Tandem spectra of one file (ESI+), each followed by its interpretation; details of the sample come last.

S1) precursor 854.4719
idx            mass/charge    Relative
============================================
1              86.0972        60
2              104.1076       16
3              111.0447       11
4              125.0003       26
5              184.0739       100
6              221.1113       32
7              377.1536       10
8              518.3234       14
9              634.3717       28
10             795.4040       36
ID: Mass differences fit C3H9N to 795.4040. By mass alone: 111.0447 C6H7O2+, 104.1076 C5H14NO+, 86.0972 C5H12N+. It comes off at 2.9 min.

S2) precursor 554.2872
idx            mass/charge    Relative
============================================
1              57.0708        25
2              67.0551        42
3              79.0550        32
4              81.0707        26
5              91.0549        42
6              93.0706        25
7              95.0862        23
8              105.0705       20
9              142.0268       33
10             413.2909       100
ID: Tentative composition C28H45NO8P+. This ion alone may not settle the call. It comes off at 2.9 min.
Fragment ions: 142.0268 = C2H9NO4P+; 105.0705 = C8H9+; 95.0862 = C7H11+; 93.0706 = C7H9+; 91.0549 = C7H7+; 81.0707 = C6H9+; 79.0550 = C6H7+; 67.0551 = C5H7+; 57.0708 = C4H9+

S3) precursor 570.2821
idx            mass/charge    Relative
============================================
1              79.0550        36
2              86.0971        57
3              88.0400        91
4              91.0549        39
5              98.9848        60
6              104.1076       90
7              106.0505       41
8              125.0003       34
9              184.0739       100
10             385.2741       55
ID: Tentatively the lipid LPS 22:6 (C28H44NO9P, [M+H]+). It comes off at 3.0 min.
Fragment ions: 184.0739 = C5H15NO4P+; 125.0003 = C2H6O4P+; 106.0505 = C3H8NO3+; 104.1076 = C5H14NO+; 98.9848 = H4O4P+; 91.0549 = C7H7+; 88.0400 = C3H6NO2+; 86.0971 = C5H12N+; 79.0550 = C6H7+

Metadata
Source: Mus musculus
Acquired on: Q Exactive Plus
Preparation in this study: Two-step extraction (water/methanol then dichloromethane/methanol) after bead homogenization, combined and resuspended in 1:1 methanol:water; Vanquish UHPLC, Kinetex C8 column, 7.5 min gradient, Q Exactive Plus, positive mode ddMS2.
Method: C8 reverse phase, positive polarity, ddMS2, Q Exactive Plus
Latitude and longitude as deposited: 35.19 N, 97.44 W
Extract: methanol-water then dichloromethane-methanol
Material: lung tissue
Health: influenza
Treatment: influenza A virus infection
Dataset: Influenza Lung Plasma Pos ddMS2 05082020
